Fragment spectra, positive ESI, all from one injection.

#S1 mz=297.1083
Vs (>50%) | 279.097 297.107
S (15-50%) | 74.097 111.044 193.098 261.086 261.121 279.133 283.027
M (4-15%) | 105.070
Likely formula C13H16N2O6 ([M+H]+, ion C13H17N2O6+). Elutes at 1.1 min.

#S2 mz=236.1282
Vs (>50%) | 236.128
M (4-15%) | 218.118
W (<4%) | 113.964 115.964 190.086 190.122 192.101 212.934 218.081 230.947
Composition C13H18NO3+; not identified further. Elutes at 1.1 min.

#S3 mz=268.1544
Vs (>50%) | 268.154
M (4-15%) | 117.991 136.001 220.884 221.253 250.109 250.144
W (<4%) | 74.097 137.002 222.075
Ion formula probably C14H22NO4+. Elutes at 1.1 min.

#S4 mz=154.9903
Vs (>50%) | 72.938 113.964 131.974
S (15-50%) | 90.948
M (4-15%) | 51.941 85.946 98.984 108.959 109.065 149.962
Reads as inorganic or metal-containing ion. Confidence 0.80. Elutes at 1.1 min.

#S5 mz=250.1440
Vs (>50%) | 250.144 [C14H20NO3+ precursor]
M (4-15%) | 219.015 232.097 232.135 [C14H18NO2+]
W (<4%) | 98.060 [C5H8NO+] 140.072 [C7H10NO2+] 176.108 [C11H14NO+] 190.123 [C12H16NO+] 204.102 [C12H14NO2+] 206.117 [C12H16NO2+]
Composition C14H20NO3+; not identified further. Confidence 1.00. Elutes at 1.1 min.

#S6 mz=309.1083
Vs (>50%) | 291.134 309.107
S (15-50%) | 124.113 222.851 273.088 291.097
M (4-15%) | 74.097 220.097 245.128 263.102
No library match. Formula: undetermined. Losses from the precursor: H2O to 291.097, 2 H2O to 273.088, CH2O2 to 263.102. Low-mass fragments fit 124.113 C8H14N+, 74.097 C4H12N+. Elutes at 1.1 min.

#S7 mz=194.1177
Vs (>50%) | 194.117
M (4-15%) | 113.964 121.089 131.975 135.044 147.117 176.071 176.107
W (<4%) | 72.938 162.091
Composition C11H16NO2+; not identified further. This scan alone may not settle the call. Elutes at 1.1 min.

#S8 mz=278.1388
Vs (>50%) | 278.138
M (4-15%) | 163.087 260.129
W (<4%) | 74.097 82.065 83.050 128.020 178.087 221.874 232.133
Ion formula probably C15H20NO4+. This scan alone may not settle the call. Elutes at 1.2 min.

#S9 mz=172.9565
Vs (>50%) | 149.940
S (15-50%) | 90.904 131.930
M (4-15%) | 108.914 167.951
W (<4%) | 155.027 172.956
Reads as inorganic or metal-containing ion. Confidence 0.80. Elutes at 1.2 min.

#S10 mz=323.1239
Vs (>50%) | 323.123 [C15H19N2O6+ precursor]
S (15-50%) | 74.097 [C4H12N+] 277.117 305.113 [C15H17N2O5+] 305.151
M (4-15%) | 87.883 259.102 287.100 305.078 306.097 [C15H16NO6+]
Likely formula C15H18N2O6 ([M+H]+, ion C15H19N2O6+). This scan alone may not settle the call. Confidence 0.76. Elutes at 1.2 min.

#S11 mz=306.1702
Vs (>50%) | 306.170 [C17H24NO4+ precursor]
M (4-15%) | 74.097 [C4H12N+] 96.081 [C6H10N+] 221.775 274.144 [C16H20NO3+]
W (<4%) | 69.034 [C4H5O+] 72.059 228.139 [C15H18NO+] 247.071
Ion formula probably C17H24NO4+. Confidence 0.72. Elutes at 1.2 min.

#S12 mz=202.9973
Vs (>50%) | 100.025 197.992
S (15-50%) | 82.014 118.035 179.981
Probably not a sample metabolite as such: magnesium adduct ion, MgC4H7N2O4S+. Confidence 0.50. Elutes at 1.2 min.

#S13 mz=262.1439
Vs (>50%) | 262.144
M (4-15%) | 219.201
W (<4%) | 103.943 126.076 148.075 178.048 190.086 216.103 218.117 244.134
Ion formula probably C15H20NO3+. Elutes at 1.2 min.

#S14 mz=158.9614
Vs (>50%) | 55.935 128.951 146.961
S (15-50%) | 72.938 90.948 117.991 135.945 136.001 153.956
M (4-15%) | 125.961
Reads as inorganic or metal-containing ion. Confidence 0.80. Elutes at 1.2 min.

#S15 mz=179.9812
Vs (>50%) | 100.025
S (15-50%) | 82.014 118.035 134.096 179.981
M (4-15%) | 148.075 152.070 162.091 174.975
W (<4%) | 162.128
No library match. Formula: undetermined. Losses from the precursor: SO3 to 100.025. Elutes at 1.2 min.

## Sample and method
Source given for the study: environmental samples
MS platform: Q Exactive
Study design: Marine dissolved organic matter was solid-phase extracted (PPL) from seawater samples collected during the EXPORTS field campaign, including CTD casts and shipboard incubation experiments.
Method: LC-MS/MS positive mode, Q Exactive
Material: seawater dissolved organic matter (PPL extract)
Setting: shipboard incubation experiment
Dataset: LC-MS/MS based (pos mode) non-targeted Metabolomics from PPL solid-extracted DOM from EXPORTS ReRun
Tags: dom, EXPORTS, Marine Metabolomics
